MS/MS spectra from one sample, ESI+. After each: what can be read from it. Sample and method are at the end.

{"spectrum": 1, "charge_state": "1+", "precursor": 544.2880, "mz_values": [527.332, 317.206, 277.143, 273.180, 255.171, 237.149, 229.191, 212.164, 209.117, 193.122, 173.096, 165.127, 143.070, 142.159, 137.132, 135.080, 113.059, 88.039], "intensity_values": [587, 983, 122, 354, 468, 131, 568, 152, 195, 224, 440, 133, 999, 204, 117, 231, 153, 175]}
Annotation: Best ion formula, uncertain: C30H42NO8+. A better scan would help confirm this. Estimated probability 0.83. tR 5.1 min.
Assigned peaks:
- 113.059 C6H9O2+
- 135.080 C9H11O+
- 137.132 C10H17+
- 143.070 C7H11O3+
- 165.127 C11H17O+
- 173.096 C12H13O+
- 193.122 C12H17O2+
- 209.117 C12H17O3+
- 212.164 C12H22NO2+
- 237.149 C14H21O3+
- 277.143 C16H21O4+

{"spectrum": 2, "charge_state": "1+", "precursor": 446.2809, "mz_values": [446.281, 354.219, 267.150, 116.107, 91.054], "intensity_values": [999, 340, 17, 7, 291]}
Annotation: Tentatively Strepthonium A, CC(C)(C)CC(C)(C)c1ccc(OCCOCC[N+](C)(C)Cc2ccccc2)c(Cl)c1 (C27H41ClNO2, [M]+). Estimated probability 0.65. tR 5.2 min.
Chance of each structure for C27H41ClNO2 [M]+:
- Strepthonium A, CC(C)(C)CC(C)(C)c1ccc(OCCOCC[N+](C)(C)Cc2ccccc2)c(Cl)c1: 0.65
- none of these: 0.35
Assigned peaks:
- 91.054 C7H7+
- 267.150 C16H24ClO+
- 354.219 C20H33ClNO2+
- 446.281 precursor

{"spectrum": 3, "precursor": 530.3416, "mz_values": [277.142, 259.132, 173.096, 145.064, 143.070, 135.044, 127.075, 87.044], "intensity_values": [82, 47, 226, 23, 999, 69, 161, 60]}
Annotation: Best ion formula, uncertain: C26H48N3O8+. A better scan would help confirm this. Estimated probability 0.69. tR 5.2 min.
Assigned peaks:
- 87.044 C4H7O2+
- 127.075 C7H11O2+
- 135.044 C8H7O2+
- 143.070 C7H11O3+
- 173.096 C12H13O+
- 259.132 C16H19O3+
- 277.142 C16H21O4+

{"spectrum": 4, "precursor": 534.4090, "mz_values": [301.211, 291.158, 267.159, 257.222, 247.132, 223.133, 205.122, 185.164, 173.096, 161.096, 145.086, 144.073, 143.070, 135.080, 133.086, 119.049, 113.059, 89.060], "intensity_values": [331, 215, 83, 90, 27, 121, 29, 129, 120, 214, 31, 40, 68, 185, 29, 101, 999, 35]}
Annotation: By mass alone: 143.070 C7H11O3+, 135.080 C9H11O+, 113.059 C6H9O2+. tR 5.1 min.

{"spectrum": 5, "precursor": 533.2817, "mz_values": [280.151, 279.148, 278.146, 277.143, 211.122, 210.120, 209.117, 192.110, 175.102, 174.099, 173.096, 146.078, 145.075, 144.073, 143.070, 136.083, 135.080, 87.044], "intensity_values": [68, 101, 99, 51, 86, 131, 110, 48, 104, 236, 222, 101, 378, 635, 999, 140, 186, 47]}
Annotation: By mass alone: 143.070 C7H11O3+, 135.080 C9H11O+. tR 5.1 min.

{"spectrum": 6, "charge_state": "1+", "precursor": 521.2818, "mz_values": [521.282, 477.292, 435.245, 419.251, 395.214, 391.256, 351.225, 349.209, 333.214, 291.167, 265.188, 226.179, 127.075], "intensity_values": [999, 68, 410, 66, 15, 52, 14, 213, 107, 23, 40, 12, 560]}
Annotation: Tentatively C=C(C)C(=O)OCC(C)OC(=O)NCC(C)(C)CC(C)CCNC(=O)OCC(C)OC(=O)C(=C)C or a related isomer (C25H42N2O8, [M+Na]+). Estimated probability 0.50. tR 5.2 min.
Assigned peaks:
- 127.075 C7H11O2+
- 265.188 C13H26N2NaO2+
- 291.167 C14H24N2NaO3+
- 333.214 C17H30N2NaO3+
- 349.209 C17H30N2NaO4+
- 391.256 C20H36N2NaO4+
- 419.251 C21H36N2NaO5+
- 435.245 C21H36N2NaO6+
- 477.292 C24H42N2NaO6+
- 521.282 precursor

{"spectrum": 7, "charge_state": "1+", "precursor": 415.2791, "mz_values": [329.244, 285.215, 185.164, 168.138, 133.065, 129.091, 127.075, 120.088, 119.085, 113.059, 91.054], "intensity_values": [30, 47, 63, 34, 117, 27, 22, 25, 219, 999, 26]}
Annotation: Tentative formulas, best first: C21H39N2O6+ (87% of fragment height). If right, neutral C21H38N2O6, [M+H]+. Under C21H39N2O6+: fragment formulas: 185.164 C10H21N2O+, 133.065 C9H9O+, 119.085 C9H11+, 113.059 C6H9O2+. tR 5.1 min.

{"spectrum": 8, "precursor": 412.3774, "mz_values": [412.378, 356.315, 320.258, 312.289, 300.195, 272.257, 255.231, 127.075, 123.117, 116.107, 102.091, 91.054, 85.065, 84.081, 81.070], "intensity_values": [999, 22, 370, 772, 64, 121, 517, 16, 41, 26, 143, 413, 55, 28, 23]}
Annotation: Likely formula C25H49NO3 ([M+H]+, ion C25H50NO3+). Class: Fatty Acyls. A better scan would help confirm this. Estimated probability 0.84. tR 5.2 min.
Chance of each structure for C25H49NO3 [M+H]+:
- CCCCCCCCCCCCCC(=O)OCCN1C(C)(C)CC(O)CC1(C)C (in silico): 0.16
- none of these: 0.84
Assigned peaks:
- 85.065 C5H9O+
- 91.054 C7H7+
- 102.091 C5H12NO+
- 123.117 C9H15+
- 255.231 C16H31O2+
- 272.257 C16H34NO2+
- 312.289 C19H38NO2+
- 412.378 precursor

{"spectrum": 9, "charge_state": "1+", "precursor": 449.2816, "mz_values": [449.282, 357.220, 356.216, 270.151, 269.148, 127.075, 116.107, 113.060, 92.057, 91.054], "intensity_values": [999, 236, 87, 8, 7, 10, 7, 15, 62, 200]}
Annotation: Tentative formulas, best first: C25H41N2O3S+ (96% of fragment height). By mass alone: 113.060 C6H9O2+, 91.054 C7H7+. Commonly read as 91.054 (benzyl or tropylium), though other structures fit. tR 5.2 min.

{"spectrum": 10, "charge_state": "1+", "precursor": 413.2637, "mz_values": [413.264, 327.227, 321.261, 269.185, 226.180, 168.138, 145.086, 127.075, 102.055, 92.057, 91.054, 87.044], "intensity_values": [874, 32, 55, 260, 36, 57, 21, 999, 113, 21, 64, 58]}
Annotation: Likely formula C21H36N2O6 ([M+H]+, ion C21H37N2O6+). Estimated probability 0.75. tR 5.2 min.
Assigned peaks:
- 87.044 C4H7O2+
- 91.054 C7H7+
- 102.055 C4H8NO2+
- 127.075 C7H11O2+
- 168.138 C10H18NO+
- 269.185 C14H25N2O3+
- 413.264 precursor

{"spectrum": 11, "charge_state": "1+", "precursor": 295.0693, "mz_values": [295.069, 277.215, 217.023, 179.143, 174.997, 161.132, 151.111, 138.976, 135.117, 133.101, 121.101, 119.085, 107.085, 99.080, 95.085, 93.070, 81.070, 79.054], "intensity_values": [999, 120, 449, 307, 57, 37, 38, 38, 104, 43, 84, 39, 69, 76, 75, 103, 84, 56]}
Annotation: Composition C18H16PS+; not identified further. A better scan would help confirm this. tR 5.2 min.

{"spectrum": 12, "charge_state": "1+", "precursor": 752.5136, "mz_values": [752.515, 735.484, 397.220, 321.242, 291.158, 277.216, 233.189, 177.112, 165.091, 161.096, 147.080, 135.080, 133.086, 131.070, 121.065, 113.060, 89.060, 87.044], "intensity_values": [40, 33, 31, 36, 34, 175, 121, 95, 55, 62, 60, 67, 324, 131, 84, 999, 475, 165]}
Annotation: Tentatively CC(C)(C)CC(C)(C)c1ccc(OCCOCCOCCOCCOCCOCCOCCOCCOCCOCCOCCOCCO)cc1 or a related isomer (C38H70O13, [M+NH4]+). Estimated probability 0.51. tR 5.2 min.
Chance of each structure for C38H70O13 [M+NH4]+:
- CC(C)(C)CC(C)(C)c1ccc(OCCOCCOCCOCCOCCOCCOCCOCCOCCOCCOCCOCCO)cc1: 0.36
- CCCCCCCCc1ccc(OCCOCCOCCOCCOCCOCCOCCOCCOCCOCCOCCOCCO)cc1: 0.07
- none of these: 0.57
Assigned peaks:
- 87.044 C4H7O2+
- 89.060 C4H9O2+
- 113.060 C6H9O2+
- 121.065 C8H9O+
- 131.070 C6H11O3+
- 133.086 C6H13O3+
- 135.080 C9H11O+
- 147.080 C10H11O+
- 161.096 C11H13O+
- 165.091 C10H13O2+
- 177.112 C8H17O4+
- 233.189 C16H25O+
- 277.216 C18H29O2+
- 752.515 precursor

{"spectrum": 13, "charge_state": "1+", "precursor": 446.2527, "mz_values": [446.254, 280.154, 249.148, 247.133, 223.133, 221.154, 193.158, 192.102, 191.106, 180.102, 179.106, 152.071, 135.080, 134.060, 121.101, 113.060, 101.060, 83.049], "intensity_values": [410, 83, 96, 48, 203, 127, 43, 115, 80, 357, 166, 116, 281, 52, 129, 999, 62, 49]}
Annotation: Likely formula C25H35NO6 ([M+H]+, ion C25H36NO6+). Estimated probability 0.74. tR 5.0 min.
Assigned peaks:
- 83.049 C5H7O+
- 101.060 C5H9O2+
- 113.060 C6H9O2+
- 121.101 C9H13+
- 134.060 C8H8NO+
- 135.080 C9H11O+
- 152.071 C8H10NO2+
- 179.106 C11H15O2+
- 180.102 C10H14NO2+
- 191.106 C12H15O2+
- 192.102 C11H14NO2+
- 193.158 C13H21O+
- 221.154 C14H21O2+
- 223.133 C13H19O3+
- 247.133 C15H19O3+
- 249.148 C15H21O3+
- 280.154 C15H22NO4+
- 446.254 precursor

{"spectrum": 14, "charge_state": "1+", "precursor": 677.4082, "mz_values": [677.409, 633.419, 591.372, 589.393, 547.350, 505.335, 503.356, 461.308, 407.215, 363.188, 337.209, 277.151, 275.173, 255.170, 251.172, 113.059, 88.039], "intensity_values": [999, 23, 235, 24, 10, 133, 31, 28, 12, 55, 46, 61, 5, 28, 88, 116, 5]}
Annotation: Best ion formula, uncertain: C33H58N4NaO9+. Estimated probability 0.53. tR 5.1 min.
Assigned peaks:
- 113.059 C6H9O2+
- 251.172 C12H24N2NaO2+
- 255.170 C13H23N2O3+
- 363.188 C17H28N2NaO5+
- 407.215 C19H32N2NaO6+
- 591.372 C29H52N4NaO7+
- 633.419 C32H58N4NaO7+
- 677.409 precursor

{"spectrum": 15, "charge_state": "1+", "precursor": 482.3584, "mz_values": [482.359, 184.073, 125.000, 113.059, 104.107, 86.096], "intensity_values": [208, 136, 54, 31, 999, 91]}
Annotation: Probably LPC O-16:0, C24H52NO6P, as [M+H]+. Estimated probability 0.84. tR 5.2 min.
Assigned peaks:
- 86.096 C5H12N+
- 104.107 C5H14NO+
- 125.000 C2H6O4P+
- 184.073 C5H15NO4P+
- 482.359 precursor

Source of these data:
Organism or sample type: Homo sapiens
Acquired on: Q Exactive
Sample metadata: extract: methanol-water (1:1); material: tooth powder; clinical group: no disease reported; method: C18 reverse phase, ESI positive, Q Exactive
Study: phase2 1000 teeth
